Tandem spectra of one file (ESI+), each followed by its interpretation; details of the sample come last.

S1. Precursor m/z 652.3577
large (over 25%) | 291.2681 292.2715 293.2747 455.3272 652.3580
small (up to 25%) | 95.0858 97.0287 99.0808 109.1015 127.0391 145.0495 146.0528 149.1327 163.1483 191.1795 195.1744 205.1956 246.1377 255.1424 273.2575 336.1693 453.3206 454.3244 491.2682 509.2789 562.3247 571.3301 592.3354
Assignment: Small ions: 163.1483 C12H19+, 149.1327 C11H17+, 127.0391 C6H7O3+, 109.1015 C8H13+, 99.0808 C6H11O+, 97.0287 C5H5O2+, 95.0858 C7H11+. Elutes at 348 s.

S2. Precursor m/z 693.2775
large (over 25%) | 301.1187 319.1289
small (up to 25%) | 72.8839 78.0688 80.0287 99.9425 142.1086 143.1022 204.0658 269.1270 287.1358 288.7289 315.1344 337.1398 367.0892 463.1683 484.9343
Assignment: Ion C35H41N4O11+, likely [M+H]+ of C35H40N4O11; structure open. Class: Tetrapyrroles and derivatives. Estimated probability 0.71. Elutes at 285 s.
Peak assignments: 463.1683: C17H27N4O11+ | 367.0892: C14H15N4O8+ | 337.1398: C16H21N2O6+ | 319.1289: C16H19N2O5+ | 315.1344: C17H19N2O4+ | 301.1187: C16H17N2O4+ | 287.1358: C11H19N4O5+ | 204.0658: C11H10NO3+
Structure candidates for C35H40N4O11 [M+H]+, most likely first: COC(=O)C1C(=O)c2c([nH]c(Cc3[nH]c(C=O)c(C)c3CCO)c2C)C1c1[nH]c(C=C2NC(=O)C(C(O)CO)=C2CO)c(C)c1CCC(=O)O (in silico) 11% | none of these 89%

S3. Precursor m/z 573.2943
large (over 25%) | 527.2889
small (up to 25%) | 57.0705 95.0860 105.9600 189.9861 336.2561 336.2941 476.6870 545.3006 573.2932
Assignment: Losses from the precursor: CH2O2 to 527.2889. Small ions: 95.0860 C7H11+, 57.0705 C4H9+. Elutes at 353 s.

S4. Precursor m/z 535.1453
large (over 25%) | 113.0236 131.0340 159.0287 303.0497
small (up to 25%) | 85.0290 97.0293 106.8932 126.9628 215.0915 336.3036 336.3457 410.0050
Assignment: [M+H]+ of C25H26O13; a weak lead is Parthenosin, CCCCOC(=O)C1OC(Oc2c(-c3ccc(O)c(O)c3)oc3cc(O)cc(O)c3c2=O)C(O)C(O)C1O or something close to it. Class: Flavonoids. Estimated probability 0.67. Elutes at 328 s.
Peak assignments: 303.0497: C15H11O7+ | 215.0915: C10H15O5+ | 159.0287: C6H7O5+ | 131.0340: C5H7O4+ | 113.0236: C5H5O3+ | 97.0293: C5H5O2+ | 85.0290: C4H5O2+
Structure candidates for C25H26O13 [M+H]+, most likely first: Parthenosin, CCCCOC(=O)C1OC(Oc2c(-c3ccc(O)c(O)c3)oc3cc(O)cc(O)c3c2=O)C(O)C(O)C1O 67% | CCCCOC1OC(C(=O)Oc2c(-c3ccc(O)c(O)c3)oc3cc(O)cc(O)c3c2=O)C(O)C(O)C1O 6% | none of these 27%

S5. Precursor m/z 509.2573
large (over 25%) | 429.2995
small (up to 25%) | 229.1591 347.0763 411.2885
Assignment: Tentative composition C27H41O7S+. Estimated probability 0.74. Elutes at 284 s.
Peak assignments: 429.2995: C27H41O4+ | 411.2885: C27H39O3+ | 229.1591: C16H21O+
Structure candidates for C27H40O7S [M+H]+, most likely first: C=C1CCC2(OC1)OC1CC3C4CC=C5CC(O)CC(OS(=O)(=O)O)C5(C)C4CCC3(C)C1C2C (in silico) 9% | C=C1CCC2(OC1)OC1CC3C4CC=C5CC(OS(=O)(=O)O)CC(O)C5(C)C4CCC3(C)C1C2C (in silico) 4% | none of these 87%

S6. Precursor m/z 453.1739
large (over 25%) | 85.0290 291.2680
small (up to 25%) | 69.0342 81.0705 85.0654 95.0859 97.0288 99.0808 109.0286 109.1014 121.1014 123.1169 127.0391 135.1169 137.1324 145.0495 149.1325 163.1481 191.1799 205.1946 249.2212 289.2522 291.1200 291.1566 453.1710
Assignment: The ion is C20H30NaO10+. A better scan would help confirm this. Estimated probability 0.92. Elutes at 306 s.
Peak assignments: 453.1710: precursor | 291.1566: C15H24NaO4+ | 291.1200: C14H20NaO5+ | 205.1946: C15H25+ | 191.1799: C14H23+ | 163.1481: C12H19+ | 149.1325: C11H17+ | 145.0495: C6H9O4+ | 137.1324: C10H17+ | 135.1169: C10H15+ | 127.0391: C6H7O3+ | 123.1169: C9H15+ | 121.1014: C9H13+ | 109.1014: C8H13+ | 109.0286: C6H5O2+ | 99.0808: C6H11O+ | 97.0288: C5H5O2+ | 95.0859: C7H11+ | 85.0654: C5H9O+ | 85.0290: C4H5O2+ | 81.0705: C6H9+ | 69.0342: C4H5O+

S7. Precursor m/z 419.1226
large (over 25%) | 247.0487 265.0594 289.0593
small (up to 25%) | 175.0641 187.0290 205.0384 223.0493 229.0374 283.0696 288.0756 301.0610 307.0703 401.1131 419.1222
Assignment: Likely metal adduct ion. Estimated probability 0.71. Elutes at 289 s.

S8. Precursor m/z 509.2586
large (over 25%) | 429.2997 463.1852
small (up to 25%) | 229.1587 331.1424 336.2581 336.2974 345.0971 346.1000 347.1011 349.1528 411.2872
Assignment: Tentative composition C27H41O7S+. A better scan would help confirm this. Elutes at 333 s.

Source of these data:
Sample origin: Aeonium
Mass spectrometer: Orbitrap Fusion
Setting: botanical garden, adult live plants
Material: leaf
Project: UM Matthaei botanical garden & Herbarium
